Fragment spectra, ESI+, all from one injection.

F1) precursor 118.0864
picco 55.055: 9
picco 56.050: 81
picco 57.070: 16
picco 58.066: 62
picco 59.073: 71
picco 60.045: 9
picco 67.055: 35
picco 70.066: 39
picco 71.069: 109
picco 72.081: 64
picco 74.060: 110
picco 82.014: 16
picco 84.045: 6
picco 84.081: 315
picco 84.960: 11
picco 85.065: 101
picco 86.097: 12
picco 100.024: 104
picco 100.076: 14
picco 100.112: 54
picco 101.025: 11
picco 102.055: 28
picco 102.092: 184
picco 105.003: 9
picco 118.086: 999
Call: Assigned ions: 74.060 C3H8NO+, 72.081 C4H10N+, 58.066 C3H8N+, 56.050 C3H6N+. Ion formula C5H12NO2+; adduct and structure open. It comes off at 0.2 min.

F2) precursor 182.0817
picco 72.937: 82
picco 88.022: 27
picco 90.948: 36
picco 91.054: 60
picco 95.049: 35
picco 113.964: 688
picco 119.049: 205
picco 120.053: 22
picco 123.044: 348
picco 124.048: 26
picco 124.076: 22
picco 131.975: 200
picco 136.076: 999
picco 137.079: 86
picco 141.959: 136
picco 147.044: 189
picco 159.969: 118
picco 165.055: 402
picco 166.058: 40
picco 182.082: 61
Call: Peaks explained: 165.055 C9H9O3+, 136.076 C8H10NO+. Likely Tyrosine, NC(Cc1ccc(O)cc1)C(=O)O (C9H11NO3, [M+H]+). Class: Carboxylic acids and derivatives. It comes off at 0.5 min.
Candidates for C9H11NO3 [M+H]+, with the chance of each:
0.79 Tyrosine, NC(Cc1ccc(O)cc1)C(=O)O
0.21 none of these

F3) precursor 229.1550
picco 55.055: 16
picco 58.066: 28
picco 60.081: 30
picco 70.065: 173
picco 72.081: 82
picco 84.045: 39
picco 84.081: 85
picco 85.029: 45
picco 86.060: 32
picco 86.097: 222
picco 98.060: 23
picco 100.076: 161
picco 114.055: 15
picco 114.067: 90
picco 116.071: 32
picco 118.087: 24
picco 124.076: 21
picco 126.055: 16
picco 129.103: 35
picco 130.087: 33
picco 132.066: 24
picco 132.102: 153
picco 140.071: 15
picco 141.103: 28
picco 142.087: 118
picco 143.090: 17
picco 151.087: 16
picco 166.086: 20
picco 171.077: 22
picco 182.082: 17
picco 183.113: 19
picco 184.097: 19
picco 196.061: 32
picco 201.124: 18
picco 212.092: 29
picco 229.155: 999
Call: Assigned ions: 132.102 C6H14NO2+, 100.076 C5H10NO+, 86.097 C5H12N+, 70.065 C4H8N+. Ion C11H21N2O3+, likely [M+H]+ of C11H20N2O3; structure open. Class: Carboxylic acids and derivatives. It comes off at 0.5 min.

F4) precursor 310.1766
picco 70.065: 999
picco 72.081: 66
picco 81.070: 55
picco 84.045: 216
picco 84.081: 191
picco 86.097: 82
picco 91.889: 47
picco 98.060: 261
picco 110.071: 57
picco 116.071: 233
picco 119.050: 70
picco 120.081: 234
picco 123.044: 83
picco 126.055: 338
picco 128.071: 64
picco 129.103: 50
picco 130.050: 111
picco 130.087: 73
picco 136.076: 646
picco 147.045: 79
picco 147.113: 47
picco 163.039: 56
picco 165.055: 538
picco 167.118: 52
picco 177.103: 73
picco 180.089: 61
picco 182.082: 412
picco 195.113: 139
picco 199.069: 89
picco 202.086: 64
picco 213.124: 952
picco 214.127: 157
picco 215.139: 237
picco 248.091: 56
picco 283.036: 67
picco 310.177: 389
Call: Main product ions: 213.124 C10H17N2O3+, 165.055 C9H9O3+, 136.076 C8H10NO+, 70.065 C4H8N+. [M+H]+ of C15H23N3O4; probably Pro-Pro-Pro, O=C(O)C1CCCN1C(=O)C1CCCN1C(=O)C1CCCN1 or a near isomer. Class: Polypeptides. It comes off at 0.6 min.
Candidates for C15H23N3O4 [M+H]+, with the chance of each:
0.73 Pro-Pro-Pro, O=C(O)C1CCCN1C(=O)C1CCCN1C(=O)C1CCCN1
0.27 none of these

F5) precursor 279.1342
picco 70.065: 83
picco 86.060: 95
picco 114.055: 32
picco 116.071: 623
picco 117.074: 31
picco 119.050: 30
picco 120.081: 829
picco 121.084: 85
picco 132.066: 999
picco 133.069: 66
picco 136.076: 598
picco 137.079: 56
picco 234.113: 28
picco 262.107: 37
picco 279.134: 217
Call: [M+H]+ of C14H18N2O4; probably tyrosyl-proline, NC(Cc1ccc(O)cc1)C(=O)N1CCCC1C(=O)O or a near isomer. Class: Carboxylic acids and derivatives. It comes off at 0.7 min.
Candidates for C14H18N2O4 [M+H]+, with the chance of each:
0.32 tyrosyl-proline, NC(Cc1ccc(O)cc1)C(=O)N1CCCC1C(=O)O
0.12 NC(Cc1ccccc1)C(=O)N1CC(O)CC1C(=O)O
0.56 none of these

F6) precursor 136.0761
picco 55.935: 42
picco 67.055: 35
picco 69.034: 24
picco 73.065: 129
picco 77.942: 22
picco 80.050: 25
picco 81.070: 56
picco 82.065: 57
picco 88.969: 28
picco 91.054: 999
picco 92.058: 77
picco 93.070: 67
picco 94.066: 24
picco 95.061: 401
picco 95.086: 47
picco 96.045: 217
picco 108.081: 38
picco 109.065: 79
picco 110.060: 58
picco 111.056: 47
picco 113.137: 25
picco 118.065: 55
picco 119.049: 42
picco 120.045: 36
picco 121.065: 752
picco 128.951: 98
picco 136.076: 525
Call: Assigned ions: 109.065 C7H9O+, 96.045 C5H6NO+, 93.070 C7H9+, 91.054 C7H7+. Ion formula C8H10NO+; adduct and structure open. It comes off at 0.8 min.

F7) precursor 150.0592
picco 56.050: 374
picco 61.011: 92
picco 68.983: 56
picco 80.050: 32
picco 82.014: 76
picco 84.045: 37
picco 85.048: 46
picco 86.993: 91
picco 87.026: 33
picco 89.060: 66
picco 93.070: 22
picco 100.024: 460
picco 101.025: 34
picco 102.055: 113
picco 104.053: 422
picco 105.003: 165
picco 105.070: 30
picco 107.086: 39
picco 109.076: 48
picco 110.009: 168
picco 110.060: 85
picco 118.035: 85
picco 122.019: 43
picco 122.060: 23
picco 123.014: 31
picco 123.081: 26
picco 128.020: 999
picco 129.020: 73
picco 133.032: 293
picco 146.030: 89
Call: Fragment formulas: 133.032 C5H9O2S+, 104.053 C4H10NS+, 56.050 C3H6N+. Ion formula C5H12NO2S+; adduct and structure open. Some main peaks are unassigned, so the spectrum may be mixed. It comes off at 0.8 min.

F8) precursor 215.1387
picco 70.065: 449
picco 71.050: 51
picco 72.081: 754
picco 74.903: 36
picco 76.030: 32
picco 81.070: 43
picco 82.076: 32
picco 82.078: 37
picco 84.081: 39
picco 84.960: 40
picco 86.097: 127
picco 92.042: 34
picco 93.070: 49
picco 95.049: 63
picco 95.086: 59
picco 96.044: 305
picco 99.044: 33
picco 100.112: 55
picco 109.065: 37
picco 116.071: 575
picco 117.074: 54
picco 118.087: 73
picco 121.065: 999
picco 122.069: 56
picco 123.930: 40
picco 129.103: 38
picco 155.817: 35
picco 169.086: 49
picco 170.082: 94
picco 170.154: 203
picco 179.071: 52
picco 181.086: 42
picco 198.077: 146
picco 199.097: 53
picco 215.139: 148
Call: Main product ions: 121.065 C8H9O+, 116.071 C5H10NO2+, 96.044 C5H6NO+, 86.097 C5H12N+, 72.081 C4H10N+, 70.065 C4H8N+. Ion C10H19N2O3+, likely [M+H]+ of C10H18N2O3; structure open. Class: Carboxylic acids and derivatives. It comes off at 0.8 min.

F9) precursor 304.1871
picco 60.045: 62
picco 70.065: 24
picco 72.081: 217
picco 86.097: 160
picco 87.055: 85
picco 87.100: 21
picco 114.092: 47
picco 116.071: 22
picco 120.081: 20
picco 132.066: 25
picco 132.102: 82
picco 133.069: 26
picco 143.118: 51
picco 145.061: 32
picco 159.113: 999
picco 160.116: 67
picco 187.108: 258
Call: Fragments: 187.108 C8H15N2O3+, 159.113 C7H15N2O2+, 86.097 C5H12N+, 72.081 C4H10N+. [M+H]+ of C13H25N3O5; a weak lead is Ser-Val-Val, CC(C)C(NC(=O)C(NC(=O)C(N)CO)C(C)C)C(=O)O or something close to it. It comes off at 0.8 min.
Candidates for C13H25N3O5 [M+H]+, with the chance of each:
0.63 Ser-Val-Val, CC(C)C(NC(=O)C(NC(=O)C(N)CO)C(C)C)C(=O)O
0.37 none of these

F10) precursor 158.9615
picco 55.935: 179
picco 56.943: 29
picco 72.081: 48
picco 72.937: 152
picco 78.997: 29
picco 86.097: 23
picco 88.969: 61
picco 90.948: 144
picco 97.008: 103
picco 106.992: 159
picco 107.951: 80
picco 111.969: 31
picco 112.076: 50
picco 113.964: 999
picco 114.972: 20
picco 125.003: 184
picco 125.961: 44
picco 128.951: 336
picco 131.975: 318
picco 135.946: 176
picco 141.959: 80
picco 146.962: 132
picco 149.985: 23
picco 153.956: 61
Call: Reads as inorganic or metal-containing ion. It comes off at 0.8 min.

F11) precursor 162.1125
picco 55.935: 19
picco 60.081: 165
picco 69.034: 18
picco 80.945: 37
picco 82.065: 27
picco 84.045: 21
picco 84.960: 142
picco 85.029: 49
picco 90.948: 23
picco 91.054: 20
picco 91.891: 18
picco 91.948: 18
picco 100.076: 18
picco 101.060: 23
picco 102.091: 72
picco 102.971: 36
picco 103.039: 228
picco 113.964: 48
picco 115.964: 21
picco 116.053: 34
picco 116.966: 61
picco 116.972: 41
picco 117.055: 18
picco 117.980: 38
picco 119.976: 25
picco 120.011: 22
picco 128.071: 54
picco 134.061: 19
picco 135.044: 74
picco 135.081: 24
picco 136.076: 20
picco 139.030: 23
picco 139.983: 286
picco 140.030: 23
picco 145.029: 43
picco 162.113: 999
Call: Best ion formula, uncertain: C7H16NO3+. It comes off at 0.8 min.

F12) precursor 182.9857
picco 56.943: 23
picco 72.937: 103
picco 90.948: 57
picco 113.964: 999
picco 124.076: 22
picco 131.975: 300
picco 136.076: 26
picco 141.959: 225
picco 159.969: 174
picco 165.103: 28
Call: Reads as inorganic or metal-containing ion. It comes off at 0.9 min.

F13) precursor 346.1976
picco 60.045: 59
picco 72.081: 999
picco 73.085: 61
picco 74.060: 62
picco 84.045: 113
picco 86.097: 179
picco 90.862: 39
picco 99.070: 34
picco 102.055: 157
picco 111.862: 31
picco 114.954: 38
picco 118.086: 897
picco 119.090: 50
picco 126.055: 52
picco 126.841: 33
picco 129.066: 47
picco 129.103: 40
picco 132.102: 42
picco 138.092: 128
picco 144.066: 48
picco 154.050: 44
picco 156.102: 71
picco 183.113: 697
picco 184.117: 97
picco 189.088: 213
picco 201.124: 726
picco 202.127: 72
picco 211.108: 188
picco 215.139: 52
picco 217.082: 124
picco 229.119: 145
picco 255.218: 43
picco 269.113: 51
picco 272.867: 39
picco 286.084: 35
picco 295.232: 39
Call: Main product ions: 211.108 C10H15N2O3+, 201.124 C9H17N2O3+, 189.088 C7H13N2O4+, 183.113 C9H15N2O2+, 118.086 C5H12NO2+, 72.081 C4H10N+. [M+H]+ of C15H27N3O6; a weak lead is Glu-Val-Val, CC(C)C(NC(=O)C(NC(=O)C(N)CCC(=O)O)C(C)C)C(=O)O or something close to it. Class: Polypeptides. It comes off at 0.9 min.
Candidates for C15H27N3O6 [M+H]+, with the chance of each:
0.60 Glu-Val-Val, CC(C)C(NC(=O)C(NC(=O)C(N)CCC(=O)O)C(C)C)C(=O)O
0.40 none of these

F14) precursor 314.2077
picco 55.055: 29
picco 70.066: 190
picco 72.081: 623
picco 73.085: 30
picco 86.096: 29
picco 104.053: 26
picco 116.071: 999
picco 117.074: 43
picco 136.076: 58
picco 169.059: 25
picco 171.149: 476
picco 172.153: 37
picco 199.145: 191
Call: Fragment formulas: 171.149 C9H19N2O+, 116.071 C5H10NO2+, 72.081 C4H10N+. [M+H]+ of C15H27N3O4; a weak lead is Val-Val-Pro, CC(C)C(N)C(=O)NC(C(=O)N1CCCC1C(=O)O)C(C)C or something close to it. Class: Carboxylic acids and derivatives. It comes off at 0.9 min.
Candidates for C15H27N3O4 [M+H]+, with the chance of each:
0.61 Val-Val-Pro, CC(C)C(N)C(=O)NC(C(=O)N1CCCC1C(=O)O)C(C)C
0.39 none of these

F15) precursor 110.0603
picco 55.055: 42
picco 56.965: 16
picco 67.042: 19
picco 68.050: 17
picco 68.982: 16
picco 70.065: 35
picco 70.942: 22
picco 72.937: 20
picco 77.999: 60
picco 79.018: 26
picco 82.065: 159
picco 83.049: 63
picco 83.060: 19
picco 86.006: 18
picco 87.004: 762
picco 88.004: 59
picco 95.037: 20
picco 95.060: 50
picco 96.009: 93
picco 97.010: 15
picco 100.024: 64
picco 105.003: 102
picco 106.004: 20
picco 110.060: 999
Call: Ion formula C6H8NO+; adduct and structure open. A better scan would help confirm this. It comes off at 0.9 min.

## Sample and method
Species: Homo sapiens
Instrument: Q Exactive
Preparation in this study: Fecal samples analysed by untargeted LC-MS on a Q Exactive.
Material: feces
Clinical group: inflammatory bowel disease
Project: IBD Stool Samples Metabolomics
